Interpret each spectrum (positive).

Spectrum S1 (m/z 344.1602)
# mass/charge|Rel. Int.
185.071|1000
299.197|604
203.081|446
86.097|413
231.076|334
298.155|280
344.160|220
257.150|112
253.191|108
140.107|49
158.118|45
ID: Ion C18H22N3O4+, likely [M+H]+ of C18H21N3O4; structure open. It comes off at 272 s.
Peak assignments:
  86.097 C5H12N+
  140.107 C8H14NO+
  158.118 C8H16NO2+
  185.071 C11H9N2O+
  203.081 C11H11N2O2+
  231.076 C12H11N2O3+
  298.155 C17H20N3O2+
  344.160 C18H22N3O4+ (precursor)

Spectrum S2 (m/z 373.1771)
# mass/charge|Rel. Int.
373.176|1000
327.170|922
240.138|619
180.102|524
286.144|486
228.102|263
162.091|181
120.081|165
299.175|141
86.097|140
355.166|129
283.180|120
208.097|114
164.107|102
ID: Ion C20H25N2O5+, likely [M+H]+ of C20H24N2O5; structure open. Likely class: Carboxylic acids and derivatives. It comes off at 266 s.
Peak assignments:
  86.097 C5H12N+
  120.081 C8H10N+
  162.091 C10H12NO+
  164.107 C10H14NO+
  180.102 C10H14NO2+
  208.097 C11H14NO3+
  228.102 C14H14NO2+
  240.138 C16H18NO+
  283.180 C18H23N2O+
  286.144 C17H20NO3+
  299.175 C18H23N2O2+
  327.170 C19H23N2O3+
  355.166 C20H23N2O4+
  373.176 C20H25N2O5+ (precursor)

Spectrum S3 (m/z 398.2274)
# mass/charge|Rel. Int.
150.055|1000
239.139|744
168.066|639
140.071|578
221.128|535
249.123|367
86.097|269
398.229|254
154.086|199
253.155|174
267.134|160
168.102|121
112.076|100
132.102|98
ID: Best ion formula, uncertain: C19H32N3O6+. It comes off at 279 s.
Peak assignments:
  86.097 C5H12N+
  112.076 C6H10NO+
  132.102 C6H14NO2+
  140.071 C7H10NO2+
  150.055 C8H8NO2+
  154.086 C8H12NO2+
  168.066 C8H10NO3+
  168.102 C9H14NO2+
  221.128 C12H17N2O2+
  239.139 C12H19N2O3+
  249.123 C13H17N2O3+
  253.155 C13H21N2O3+
  267.134 C13H19N2O4+
  398.229 C19H32N3O6+ (precursor)

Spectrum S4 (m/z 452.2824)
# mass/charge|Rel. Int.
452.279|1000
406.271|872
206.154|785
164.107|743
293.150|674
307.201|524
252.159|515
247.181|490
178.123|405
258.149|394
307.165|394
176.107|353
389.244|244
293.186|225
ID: Unknown. It comes off at 268 s.

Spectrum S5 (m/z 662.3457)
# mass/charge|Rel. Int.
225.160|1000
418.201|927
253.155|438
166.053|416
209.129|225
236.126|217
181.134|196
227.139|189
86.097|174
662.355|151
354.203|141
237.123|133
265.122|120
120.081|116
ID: By mass alone: 120.081 C8H10N+, 86.097 C5H12N+. It comes off at 268 s.

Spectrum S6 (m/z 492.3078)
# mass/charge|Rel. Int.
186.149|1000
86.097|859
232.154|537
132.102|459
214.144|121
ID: Candidate ion formulas, none certain: C26H42N3O6+ (score 0.28, explains 100%). By mass alone: 86.097 C5H12N+. It comes off at 270 s.

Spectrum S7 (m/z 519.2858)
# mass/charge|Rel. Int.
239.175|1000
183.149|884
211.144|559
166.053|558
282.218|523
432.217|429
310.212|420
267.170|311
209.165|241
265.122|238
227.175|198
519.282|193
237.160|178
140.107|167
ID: Candidate ion formulas, none certain: C31H39N2O5+ (score 0.18, explains 97%). It comes off at 279 s.

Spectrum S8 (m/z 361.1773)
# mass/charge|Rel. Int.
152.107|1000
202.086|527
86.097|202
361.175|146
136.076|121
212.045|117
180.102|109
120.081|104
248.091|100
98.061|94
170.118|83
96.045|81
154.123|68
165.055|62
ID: Ion C19H25N2O5+, likely [M+H]+ of C19H24N2O5; structure open. It comes off at 271 s.
Peak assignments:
  86.097 C5H12N+
  96.045 C5H6NO+
  98.061 C5H8NO+
  120.081 C8H10N+
  136.076 C8H10NO+
  152.107 C9H14NO+
  154.123 C9H16NO+
  165.055 C9H9O3+
  170.118 C9H16NO2+
  180.102 C10H14NO2+
  202.086 C12H12NO2+
  248.091 C13H14NO4+
  361.175 C19H25N2O5+ (precursor)

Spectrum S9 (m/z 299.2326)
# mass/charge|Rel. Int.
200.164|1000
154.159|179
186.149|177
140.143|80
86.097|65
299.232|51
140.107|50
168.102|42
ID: Best ion formula, uncertain: C16H31N2O3+. It comes off at 277 s.
Peak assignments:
  86.097 C5H12N+
  140.107 C8H14NO+
  140.143 C9H18N+
  154.159 C10H20N+
  168.102 C9H14NO2+
  186.149 C10H20NO2+
  200.164 C11H22NO2+
  299.232 C16H31N2O3+ (precursor)

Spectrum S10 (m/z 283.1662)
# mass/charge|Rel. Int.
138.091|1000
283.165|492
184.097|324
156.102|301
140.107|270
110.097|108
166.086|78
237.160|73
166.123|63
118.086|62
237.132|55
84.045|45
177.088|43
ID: Best ion formula, uncertain: C14H23N2O4+. A better scan would help confirm this. It comes off at 263 s.
Peak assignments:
  84.045 C4H6NO+
  110.097 C7H12N+
  118.086 C5H12NO2+
  138.091 C8H12NO+
  140.107 C8H14NO+
  156.102 C8H14NO2+
  166.086 C9H12NO2+
  166.123 C10H16NO+
  184.097 C9H14NO3+
  237.160 C13H21N2O2+
  283.165 C14H23N2O4+ (precursor)

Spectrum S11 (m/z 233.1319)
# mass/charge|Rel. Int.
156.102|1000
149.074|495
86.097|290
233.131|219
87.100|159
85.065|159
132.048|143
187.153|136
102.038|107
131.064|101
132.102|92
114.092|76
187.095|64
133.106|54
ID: Ion C10H21N2O2S+, likely [M+H]+ of C10H20N2O2S; structure open. Likely class: Carboxylic acids and derivatives. It comes off at 276 s.
Structure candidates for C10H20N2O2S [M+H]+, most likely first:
  CC(C)CC(=O)NCCC(=O)NCCS (in silico) (13%)
  other (87%)
Peak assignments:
  85.065 C5H9O+
  86.097 C5H12N+
  102.038 C4H8NS+
  114.092 C6H12NO+
  131.064 C5H11N2S+
  132.048 C5H10NOS+
  132.102 C6H14NO2+
  149.074 C5H13N2OS+
  156.102 C8H14NO2+
  233.131 C10H21N2O2S+ (precursor)

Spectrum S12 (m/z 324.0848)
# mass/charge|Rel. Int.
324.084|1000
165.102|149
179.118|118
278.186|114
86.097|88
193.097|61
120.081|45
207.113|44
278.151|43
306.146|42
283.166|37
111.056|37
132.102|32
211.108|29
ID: Composition C16H15NNaO5+; not identified further. Another ion of the same compound would help confirm this. It comes off at 275 s.

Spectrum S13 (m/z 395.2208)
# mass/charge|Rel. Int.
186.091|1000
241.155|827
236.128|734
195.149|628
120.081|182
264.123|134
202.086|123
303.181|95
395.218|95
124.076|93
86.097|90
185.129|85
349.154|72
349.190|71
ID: By mass alone: 124.076 C7H10NO+, 120.081 C8H10N+, 86.097 C5H12N+. It comes off at 277 s.

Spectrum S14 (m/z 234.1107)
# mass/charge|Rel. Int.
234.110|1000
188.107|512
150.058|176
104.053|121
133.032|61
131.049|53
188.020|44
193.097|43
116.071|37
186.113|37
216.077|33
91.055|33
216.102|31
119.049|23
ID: By mass alone: 116.071 C5H10NO2+, 91.055 C7H7+. It comes off at 265 s.

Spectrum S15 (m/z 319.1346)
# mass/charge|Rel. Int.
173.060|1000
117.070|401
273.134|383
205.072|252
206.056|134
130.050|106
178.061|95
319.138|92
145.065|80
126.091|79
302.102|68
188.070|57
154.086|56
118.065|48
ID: By mass alone: 117.070 C9H9+. It comes off at 276 s.

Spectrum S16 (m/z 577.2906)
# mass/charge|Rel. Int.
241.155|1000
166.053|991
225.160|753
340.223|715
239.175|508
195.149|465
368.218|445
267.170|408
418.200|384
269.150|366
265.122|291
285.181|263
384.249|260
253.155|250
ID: Best ion formula, uncertain: C28H41N4O9+. Another ion of the same compound would help confirm this. It comes off at 264 s.
Peak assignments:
  166.053 C11H6N2+•
  195.149 C11H19N2O+
  225.160 C12H21N2O2+
  239.175 C13H23N2O2+
  241.155 C12H21N2O3+
  253.155 C13H21N2O3+
  265.122 C18H17O2+
  267.170 C14H23N2O3+
  269.150 C13H21N2O4+
  285.181 C14H25N2O4+
  340.223 C17H30N3O4+
  368.218 C18H30N3O5+
  384.249 C19H34N3O5+
  418.200 C26H28NO4+

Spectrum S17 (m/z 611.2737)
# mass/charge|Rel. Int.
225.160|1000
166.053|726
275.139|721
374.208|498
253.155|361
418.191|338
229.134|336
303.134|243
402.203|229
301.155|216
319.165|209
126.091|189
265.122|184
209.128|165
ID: No annotation. It comes off at 271 s.

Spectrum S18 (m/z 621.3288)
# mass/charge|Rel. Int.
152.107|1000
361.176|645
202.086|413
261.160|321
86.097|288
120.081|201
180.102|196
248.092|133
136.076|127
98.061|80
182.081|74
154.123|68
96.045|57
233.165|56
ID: By mass alone: 120.081 C8H10N+, 98.061 C5H8NO+, 96.045 C5H6NO+, 86.097 C5H12N+. It comes off at 268 s.

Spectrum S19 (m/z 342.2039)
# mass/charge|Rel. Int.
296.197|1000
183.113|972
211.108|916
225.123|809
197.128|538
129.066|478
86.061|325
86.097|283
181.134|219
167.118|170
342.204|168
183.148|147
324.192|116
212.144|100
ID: Best ion formula, uncertain: C16H28N3O5+. It comes off at 267 s.
Peak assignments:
  86.061 C4H8NO+
  86.097 C5H12N+
  129.066 C5H9N2O2+
  167.118 C9H15N2O+
  181.134 C10H17N2O+
  183.113 C9H15N2O2+
  183.148 C10H19N2O+
  197.128 C10H17N2O2+
  211.108 C10H15N2O3+
  212.144 C15H18N+
  225.123 C11H17N2O3+
  296.197 C15H26N3O3+
  324.192 C16H26N3O4+
  342.204 C16H28N3O5+ (precursor)

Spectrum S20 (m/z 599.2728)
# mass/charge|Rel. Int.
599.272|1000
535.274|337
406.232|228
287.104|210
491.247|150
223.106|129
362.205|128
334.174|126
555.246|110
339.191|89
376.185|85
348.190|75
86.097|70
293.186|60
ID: Best ion formula, uncertain: C28H40N4NaO9+. Another ion of the same compound would help confirm this. It comes off at 266 s.
Peak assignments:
  86.097 C5H12N+
  223.106 C9H16N2NaO3+
  334.174 C15H25N3NaO4+
  348.190 C16H27N3NaO4+
  362.205 C17H29N3NaO4+
  376.185 C17H27N3NaO5+
  406.232 C19H33N3NaO5+
  491.247 C22H36N4NaO7+
  599.272 C28H40N4NaO9+ (precursor)

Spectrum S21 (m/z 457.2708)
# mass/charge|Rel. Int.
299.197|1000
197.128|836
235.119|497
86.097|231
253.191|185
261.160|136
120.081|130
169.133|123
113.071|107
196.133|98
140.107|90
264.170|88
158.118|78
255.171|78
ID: Best ion formula, uncertain: C26H37N2O5+. It comes off at 268 s.
Structure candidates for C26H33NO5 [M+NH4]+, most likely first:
  Scutebarbatine Z, CC1=CCCC2C(C)(CCC3=CC(=O)OC3)C(C)C(O)C(OC(=O)c3cccnc3)C12C (16%)
  other (84%)
Peak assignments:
  86.097 C5H12N+
  113.071 C5H9N2O+
  120.081 C8H10N+
  140.107 C8H14NO+
  158.118 C8H16NO2+
  169.133 C9H17N2O+
  196.133 C11H18NO2+
  197.128 C10H17N2O2+
  253.191 C14H25N2O2+
  255.171 C13H23N2O3+
  261.160 C15H21N2O2+
  299.197 C15H27N2O4+

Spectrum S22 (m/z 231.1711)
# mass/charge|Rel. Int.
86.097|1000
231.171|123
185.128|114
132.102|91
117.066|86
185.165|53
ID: Tentatively H-Ile-Val-OH, CCC(C)C(N)C(=O)NC(C(=O)O)C(C)C or a related isomer (C11H22N2O3, [M+H]+). Likely class: Carboxylic acids and derivatives. It comes off at 278 s.
Structure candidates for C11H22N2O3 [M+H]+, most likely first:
  H-Ile-Val-OH, CCC(C)C(N)C(=O)NC(C(=O)O)C(C)C (25%)
  Leucylvaline, CC(C)CC(N)C(=O)NC(C(=O)O)C(C)C (6%)
  other (69%)
Peak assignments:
  86.097 C5H12N+
  117.066 C4H9N2O2+
  132.102 C6H14NO2+
  185.128 C9H17N2O2+
  185.165 C10H21N2O+
  231.171 C11H23N2O3+ (precursor)

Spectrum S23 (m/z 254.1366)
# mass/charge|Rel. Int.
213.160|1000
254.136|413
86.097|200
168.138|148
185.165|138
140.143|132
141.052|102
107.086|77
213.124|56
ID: Best ion formula, uncertain: C11H21NNaO4+. Some main peaks are unassigned, so the spectrum may be mixed. It comes off at 270 s.

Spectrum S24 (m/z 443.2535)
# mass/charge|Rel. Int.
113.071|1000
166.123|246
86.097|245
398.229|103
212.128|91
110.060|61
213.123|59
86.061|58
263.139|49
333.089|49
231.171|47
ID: Candidate ion formulas, none certain: C25H35N2O5+ (score 0.13, explains 87%). By mass alone: 113.071 C5H9N2O+, 110.060 C6H8NO+, 86.097 C5H12N+, 86.061 C4H8NO+. It comes off at 269 s.

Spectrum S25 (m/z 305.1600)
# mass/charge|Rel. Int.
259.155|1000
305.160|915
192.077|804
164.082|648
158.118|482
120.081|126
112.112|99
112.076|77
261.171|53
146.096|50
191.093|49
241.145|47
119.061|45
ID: Best ion formula, uncertain: C15H21N4O3+. It comes off at 267 s.
Peak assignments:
  112.076 C6H10NO+
  112.112 C7H14N+
  119.061 C7H7N2+
  120.081 C8H10N+
  146.096 C10H12N+
  158.118 C8H16NO2+
  164.082 C8H10N3O+
  191.093 C9H11N4O+
  192.077 C9H10N3O2+
  241.145 C14H17N4+
  259.155 C14H19N4O+
  261.171 C14H21N4O+
  305.160 C15H21N4O3+ (precursor)

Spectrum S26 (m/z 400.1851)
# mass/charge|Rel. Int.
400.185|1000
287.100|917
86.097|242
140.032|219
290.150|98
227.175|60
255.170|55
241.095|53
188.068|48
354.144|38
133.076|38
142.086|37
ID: Ion C19H27N3NaO5+, likely [M+Na]+ of C19H27N3O5; structure open. A better scan would help confirm this. It comes off at 278 s.
Peak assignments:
  86.097 C5H12N+
  133.076 C8H9N2+
  140.032 C4H7NNaO3+
  142.086 C7H12NO2+
  188.068 C9H11NNaO2+
  227.175 C12H23N2O2+
  241.095 C12H14N2NaO2+
  255.170 C13H23N2O3+
  287.100 C13H16N2NaO4+
  290.150 C15H20N3O3+
  400.185 C19H27N3NaO5+ (precursor)

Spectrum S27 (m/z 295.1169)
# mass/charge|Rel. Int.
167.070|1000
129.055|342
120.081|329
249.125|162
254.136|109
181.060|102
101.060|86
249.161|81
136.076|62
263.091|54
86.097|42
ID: By mass alone: 120.081 C8H10N+, 101.060 C5H9O2+. It comes off at 273 s.

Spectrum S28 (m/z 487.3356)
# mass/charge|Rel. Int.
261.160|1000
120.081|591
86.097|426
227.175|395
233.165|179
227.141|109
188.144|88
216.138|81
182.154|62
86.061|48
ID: By mass alone: 120.081 C8H10N+, 86.097 C5H12N+. It comes off at 268 s.

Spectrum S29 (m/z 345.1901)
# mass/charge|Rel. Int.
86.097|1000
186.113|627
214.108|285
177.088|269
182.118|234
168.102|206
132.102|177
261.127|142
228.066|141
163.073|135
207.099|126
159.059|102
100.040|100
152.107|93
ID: By mass alone: 100.040 C4H6NO2+, 86.097 C5H12N+. It comes off at 277 s.

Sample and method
Source: Alteromonas
Acquired on: Q Exactive
This injection: extract: PPL SPE, not acidified; medium: iron-supplemented medium; genotype: wild type
Project: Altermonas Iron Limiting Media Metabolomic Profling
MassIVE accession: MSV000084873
